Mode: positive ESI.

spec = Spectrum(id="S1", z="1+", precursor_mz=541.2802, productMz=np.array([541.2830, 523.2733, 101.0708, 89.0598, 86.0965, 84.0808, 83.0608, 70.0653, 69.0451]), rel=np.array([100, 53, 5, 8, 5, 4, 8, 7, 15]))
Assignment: Ion formula probably C32H37N4O4+. Elutes at 2.7 min.

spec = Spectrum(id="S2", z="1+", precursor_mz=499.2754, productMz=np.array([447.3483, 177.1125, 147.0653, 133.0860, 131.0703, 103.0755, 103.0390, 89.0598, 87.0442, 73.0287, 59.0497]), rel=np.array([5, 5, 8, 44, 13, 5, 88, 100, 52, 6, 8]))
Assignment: C22H43O12+; most likely C22H42O12 as [M+H]+. No structure assigned. Elutes at 2.8 min.
Ranked candidates for C22H42O12 [M+H]+: O=C1COCCOCCOCCOCCOCCOCCOCCOCCOCCOCCO1 (in silico) (15%); CC(C)(C)OC(=O)COCCOCCOCCOCCOCCOCCOCCOCC(=O)O (7%); other (78%)
Peak formulas, by exact mass: 147.0653 C6H11O4+; 131.0703 C6H11O3+; 103.0755 C5H11O2+; 103.0390 C4H7O3+; 89.0598 C4H9O2+; 87.0442 C4H7O2+; 73.0287 C3H5O2+; 59.0497 C3H7O+

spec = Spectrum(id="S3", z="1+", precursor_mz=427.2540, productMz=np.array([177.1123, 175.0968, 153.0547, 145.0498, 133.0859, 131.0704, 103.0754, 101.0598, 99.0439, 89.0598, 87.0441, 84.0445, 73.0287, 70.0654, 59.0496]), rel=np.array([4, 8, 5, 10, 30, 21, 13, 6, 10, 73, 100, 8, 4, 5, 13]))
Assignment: C19H39O10+; most likely C19H38O10 as [M+H]+. No structure assigned. Elutes at 2.8 min.
Ranked candidates for C19H38O10 [M+H]+: COCCOCCOCCOCCOCCOCCOCCOCCC(=O)OC (30%); CCOC(=O)CCOCCOCCOCCOCCOCCOCCOCCO (3%); other (67%)
Peak formulas, by exact mass: 175.0968 C8H15O4+; 153.0547 C8H9O3+; 145.0498 C6H9O4+; 131.0704 C6H11O3+; 103.0754 C5H11O2+; 101.0598 C5H9O2+; 99.0439 C5H7O2+; 89.0598 C4H9O2+; 87.0441 C4H7O2+; 73.0287 C3H5O2+; 59.0496 C3H7O+

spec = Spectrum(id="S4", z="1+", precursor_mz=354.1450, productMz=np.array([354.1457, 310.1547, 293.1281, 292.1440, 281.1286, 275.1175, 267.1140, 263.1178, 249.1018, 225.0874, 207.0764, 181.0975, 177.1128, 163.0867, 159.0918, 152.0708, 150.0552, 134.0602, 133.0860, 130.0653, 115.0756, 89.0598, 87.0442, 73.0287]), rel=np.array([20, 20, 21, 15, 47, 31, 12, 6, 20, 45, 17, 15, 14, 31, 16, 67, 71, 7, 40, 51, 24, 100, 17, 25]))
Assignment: C19H20N3O4+; most likely C19H19N3O4 as [M+H]+. No structure assigned. Elutes at 2.8 min.
Ranked candidates for C19H19N3O4 [M+H]+: Cc1ncc(CO)c(C2NC(C(=O)O)Cc3c2[nH]c2ccccc32)c1O (43%); Cc1ncc(CO)c(C=NC(Cc2c[nH]c3ccccc23)C(=O)O)c1O (6%); O=C(O)C1=CC(=CC=NC(Cc2c[nH]c3ccccc23)C(=O)O)CCN1 (6%); other (45%)
Peak formulas, by exact mass: 354.1457 precursor; 310.1547 C18H20N3O2+ loss of CO2; 293.1281 C18H17N2O2+ loss of CH3NO2; 292.1440 C18H18N3O+ loss of CH2O3; 281.1286 C17H17N2O2+ loss of C2H3NO2; 275.1175 C18H15N2O+ loss of CH5NO3; 267.1140 C16H15N2O2+ loss of C3H5NO2; 263.1178 C17H15N2O+ loss of C2H5NO3; 249.1018 C16H13N2O+ loss of C3H7NO3; 225.0874 C10H13N2O4+ loss of C9H7N; 207.0764 C10H11N2O3+ loss of C9H9NO; 181.0975 C9H13N2O2+ loss of C10H7NO2; 163.0867 C9H11N2O+ loss of C10H9NO3; 159.0918 C10H11N2+ loss of C9H9NO4; 152.0708 C8H10NO2+; 150.0552 C8H8NO2+; 134.0602 C8H8NO+; 130.0653 C9H8N+; 115.0756 C6H11O2+; 87.0442 C4H7O2+; 73.0287 C3H5O2+

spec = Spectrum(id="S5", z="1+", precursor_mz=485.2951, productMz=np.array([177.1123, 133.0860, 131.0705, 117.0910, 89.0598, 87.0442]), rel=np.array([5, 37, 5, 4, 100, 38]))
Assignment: Composition C22H45O11+; not identified further. Elutes at 2.9 min.
Ranked candidates: undecaethylene glycol, OCCOCCOCCOCCOCCOCCOCCOCCOCCOCCOCCO as [M+H-H2O]+ (30%); C=COCCOCCOCCOCCOCCOCCOCCOCCOCCOCCO as [M+H]+ (20%); 1,4,7,10,13,16,19,22,25,28,31-undecaoxacyclotritriacontane, C1COCCOCCOCCOCCOCCOCCOCCOCCOCCOCCO1 as [M+H]+ (5%); CCOCCOCCOCCOCCOCCOCCOCCOCCOCCC(=O)OC as [M+H]+ (5%); other (40%)
Peak formulas, by exact mass: 131.0705 C6H11O3+; 117.0910 C6H13O2+; 89.0598 C4H9O2+; 87.0442 C4H7O2+

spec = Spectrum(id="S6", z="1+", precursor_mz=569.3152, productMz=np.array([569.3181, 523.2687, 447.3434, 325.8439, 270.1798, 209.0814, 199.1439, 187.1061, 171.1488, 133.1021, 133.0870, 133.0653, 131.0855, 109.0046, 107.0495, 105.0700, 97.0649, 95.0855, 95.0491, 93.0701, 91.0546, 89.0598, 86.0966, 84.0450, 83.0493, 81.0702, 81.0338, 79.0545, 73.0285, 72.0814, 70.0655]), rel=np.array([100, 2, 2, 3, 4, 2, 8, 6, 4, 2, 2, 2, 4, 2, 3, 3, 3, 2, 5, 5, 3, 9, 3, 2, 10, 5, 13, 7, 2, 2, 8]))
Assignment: By mass alone: 131.0855 C10H11+, 107.0495 C7H7O+, 105.0700 C8H9+, 97.0649 C6H9O+, 95.0855 C7H11+, 95.0491 C6H7O+, 93.0701 C7H9+, 91.0546 C7H7+, 89.0598 C4H9O2+, 86.0966 C5H12N+, 84.0450 C4H6NO+, 83.0493 C5H7O+, 81.0702 C6H9+, 81.0338 C5H5O+, 79.0545 C6H7+, 73.0285 C3H5O2+, 72.0814 C4H10N+, 70.0655 C4H8N+. Elutes at 2.8 min.

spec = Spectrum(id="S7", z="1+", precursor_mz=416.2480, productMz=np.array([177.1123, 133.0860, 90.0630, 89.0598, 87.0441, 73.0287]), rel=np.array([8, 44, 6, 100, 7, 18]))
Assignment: C17H38NO10+; most likely C17H34O10 as [M+NH4]+. No structure assigned. Elutes at 2.8 min.
Ranked candidates for C17H34O10 [M+NH4]+: O=COCCOCCOCCOCCOCCOCCOCCOCCO (in silico) (21%); other (79%)
Peak formulas, by exact mass: 89.0598 C4H9O2+; 87.0441 C4H7O2+; 73.0287 C3H5O2+

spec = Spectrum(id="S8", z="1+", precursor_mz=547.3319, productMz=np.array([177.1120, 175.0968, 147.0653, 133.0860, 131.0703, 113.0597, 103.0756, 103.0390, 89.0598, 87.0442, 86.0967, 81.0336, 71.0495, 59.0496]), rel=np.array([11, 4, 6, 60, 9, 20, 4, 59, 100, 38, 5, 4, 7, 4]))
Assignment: Likely dodecaethylene glycol, OCCOCCOCCOCCOCCOCCOCCOCCOCCOCCOCCOCCO (C24H50O13, [M+H]+). Elutes at 2.8 min.
Ranked candidates for C24H50O13 [M+H]+: dodecaethylene glycol, OCCOCCOCCOCCOCCOCCOCCOCCOCCOCCOCCOCCO (86%); other (14%)
Peak formulas, by exact mass: 175.0968 C8H15O4+; 147.0653 C6H11O4+; 131.0703 C6H11O3+; 113.0597 C6H9O2+; 103.0756 C5H11O2+; 103.0390 C4H7O3+; 89.0598 C4H9O2+ (*CCOCCO); 87.0442 C4H7O2+; 81.0336 C5H5O+; 71.0495 C4H7O+; 59.0496 C3H7O+

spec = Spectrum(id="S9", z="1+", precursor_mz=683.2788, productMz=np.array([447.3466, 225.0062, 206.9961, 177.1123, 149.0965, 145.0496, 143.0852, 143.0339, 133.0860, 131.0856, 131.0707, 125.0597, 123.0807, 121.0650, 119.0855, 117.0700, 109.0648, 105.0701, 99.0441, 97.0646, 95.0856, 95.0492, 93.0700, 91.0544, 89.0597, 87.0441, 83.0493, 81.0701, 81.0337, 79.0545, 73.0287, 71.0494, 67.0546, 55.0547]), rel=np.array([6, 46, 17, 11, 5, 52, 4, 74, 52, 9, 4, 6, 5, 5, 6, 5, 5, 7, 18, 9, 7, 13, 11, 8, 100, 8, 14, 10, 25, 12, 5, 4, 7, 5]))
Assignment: By mass alone: 149.0965 C10H13O+, 145.0496 C6H9O4+, 131.0856 C10H11+, 125.0597 C7H9O2+, 123.0807 C8H11O+, 119.0855 C9H11+, 105.0701 C8H9+, 99.0441 C5H7O2+, 97.0646 C6H9O+, 95.0856 C7H11+, 95.0492 C6H7O+, 93.0700 C7H9+, 91.0544 C7H7+, 89.0597 C4H9O2+, 87.0441 C4H7O2+, 83.0493 C5H7O+, 81.0701 C6H9+, 81.0337 C5H5O+, 79.0545 C6H7+, 67.0546 C5H7+. Elutes at 2.8 min.

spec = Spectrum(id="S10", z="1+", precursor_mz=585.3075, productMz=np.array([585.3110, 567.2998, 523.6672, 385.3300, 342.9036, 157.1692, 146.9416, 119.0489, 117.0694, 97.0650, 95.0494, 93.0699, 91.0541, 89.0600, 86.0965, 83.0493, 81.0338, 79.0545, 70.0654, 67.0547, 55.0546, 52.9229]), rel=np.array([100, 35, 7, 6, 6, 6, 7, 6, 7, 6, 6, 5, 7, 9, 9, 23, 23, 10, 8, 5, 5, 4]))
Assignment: Ranked ion formulas (unconfirmed): C37H42N2NaO3+, score 0.13. By mass alone: 117.0694 C9H9+, 97.0650 C6H9O+, 95.0494 C6H7O+, 93.0699 C7H9+, 91.0541 C7H7+, 89.0600 C4H9O2+, 86.0965 C5H12N+, 83.0493 C5H7O+, 81.0338 C5H5O+, 79.0545 C6H7+, 70.0654 C4H8N+, 67.0547 C5H7+, 55.0546 C4H7+. Elutes at 2.8 min.

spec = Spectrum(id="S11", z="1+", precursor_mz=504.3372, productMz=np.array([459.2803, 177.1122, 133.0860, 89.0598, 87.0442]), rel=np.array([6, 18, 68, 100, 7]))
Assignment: [M+NH4]+ of C22H46O11; best candidate, uncertain: CCOCCOCCOCCOCCOCCOCCOCCOCCOCCOCCO. Elutes at 2.7 min.
Ranked candidates for C22H46O11 [M+NH4]+: CCOCCOCCOCCOCCOCCOCCOCCOCCOCCOCCO (64%); OCCOCCOCCOCCOCCCCOCCOCCOCCOCCOCCO (3%); other (33%)
Peak formulas, by exact mass: 459.2803 C20H43O11+ loss of C2H7N; 89.0598 C4H9O2+; 87.0442 C4H7O2+

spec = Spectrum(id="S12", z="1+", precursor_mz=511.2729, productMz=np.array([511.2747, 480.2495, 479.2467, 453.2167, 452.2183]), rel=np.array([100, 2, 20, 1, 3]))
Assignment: C21H44NaO12+; most likely C21H44O12 as [M+Na]+. No structure assigned. This ion alone may not settle the call. Elutes at 2.8 min.
Peak formulas, by exact mass: 511.2747 precursor; 479.2467 C20H40NaO11+ loss of CH4O

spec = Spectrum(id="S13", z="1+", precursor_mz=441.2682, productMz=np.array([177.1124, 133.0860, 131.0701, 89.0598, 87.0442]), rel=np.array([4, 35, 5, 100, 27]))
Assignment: Composition C20H41O10+; not identified further. Elutes at 2.7 min.
Ranked candidates: decaethylene glycol, OCCOCCOCCOCCOCCOCCOCCOCCOCCOCCO as [M+H-H2O]+ (20%); CCOCCOCCOCCOCCOCCOCCOCCOCCC(=O)OC as [M+H]+ (10%); C=COCCOCCOCCOCCOCCOCCOCCOCCOCCO as [M+H]+ (in silico) (7%); 1,4,7,10,13,16,19,22,25,28-decaoxacyclotriacontane, C1COCCOCCOCCOCCOCCOCCOCCOCCOCCO1 as [M+H]+ (5%); other (58%)
Peak formulas, by exact mass: 131.0701 C6H11O3+; 89.0598 C4H9O2+; 87.0442 C4H7O2+

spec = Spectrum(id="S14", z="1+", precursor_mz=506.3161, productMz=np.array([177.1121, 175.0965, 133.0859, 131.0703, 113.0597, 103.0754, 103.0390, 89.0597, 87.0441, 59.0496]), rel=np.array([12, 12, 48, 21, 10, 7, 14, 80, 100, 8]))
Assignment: Ion formula probably C21H48NO12+. Elutes at 2.8 min.
Ranked candidates for C21H44O12 [M+NH4]+: OCCOCCOCC(COCCOCCO)(COCCOCCO)COCCOCCO (10%); COC(O)COCCOCCOCCOCCOCCOCCOCCOCCOCCO (5%); other (85%)
Peak formulas, by exact mass: 175.0965 C8H15O4+; 131.0703 C6H11O3+; 113.0597 C6H9O2+; 103.0754 C5H11O2+; 103.0390 C4H7O3+; 89.0597 C4H9O2+; 87.0441 C4H7O2+; 59.0496 C3H7O+

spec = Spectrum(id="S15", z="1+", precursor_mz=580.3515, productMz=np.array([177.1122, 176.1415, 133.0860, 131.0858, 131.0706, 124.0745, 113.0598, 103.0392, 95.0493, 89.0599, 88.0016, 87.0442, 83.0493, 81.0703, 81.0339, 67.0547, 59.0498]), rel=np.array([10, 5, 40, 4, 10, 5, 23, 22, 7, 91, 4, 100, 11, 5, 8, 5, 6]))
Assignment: Ion formula probably C24H54NO14+. Class: Organooxygen compounds. Elutes at 2.8 min.
Ranked candidates for C24H50O14 [M+NH4]+: OCCOCCOCCOCCOCCOCCOCCOCCOCCOCCOCCOCCOO (20%); OCCOCCOCCOCCOCCOCCOOCCOCCOCCOCCOCCOCCO (4%); other (76%)
Peak formulas, by exact mass: 131.0858 C10H11+; 131.0706 C6H11O3+; 113.0598 C6H9O2+; 103.0392 C4H7O3+; 95.0493 C6H7O+; 89.0599 C4H9O2+; 87.0442 C4H7O2+; 83.0493 C5H7O+; 81.0703 C6H9+; 81.0339 C5H5O+; 67.0547 C5H7+; 59.0498 C3H7O+

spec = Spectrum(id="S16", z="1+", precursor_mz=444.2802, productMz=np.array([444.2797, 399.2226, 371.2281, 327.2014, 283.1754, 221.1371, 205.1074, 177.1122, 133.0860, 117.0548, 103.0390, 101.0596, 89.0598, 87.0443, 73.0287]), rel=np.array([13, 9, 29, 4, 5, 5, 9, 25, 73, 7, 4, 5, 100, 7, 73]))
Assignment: Ion formula probably C19H42NO10+. Elutes at 2.8 min.
Ranked candidates for C19H38O10 [M+NH4]+: CCOC(=O)CCOCCOCCOCCOCCOCCOCCOCCO (45%); other (55%)
Peak formulas, by exact mass: 444.2797 precursor; 399.2226 C17H35O10+ loss of C2H7N; 371.2281 C16H35O9+ loss of C3H7NO; 327.2014 C14H31O8+ loss of C5H11NO2; 283.1754 C12H27O7+ loss of C7H15NO3; 205.1074 C9H17O5+; 117.0548 C5H9O3+; 103.0390 C4H7O3+; 101.0596 C5H9O2+; 89.0598 C4H9O2+; 87.0443 C4H7O2+; 73.0287 C3H5O2+

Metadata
Sample origin: Homo sapiens
MS platform: Q Exactive
Extract: 50% ethanol
Swab type: S1
Material: feces
Method: C18 RP-UHPLC Q Exactive positive
Project: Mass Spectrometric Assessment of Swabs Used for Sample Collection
Tags: Swab, metabolomics, GNPS, feces
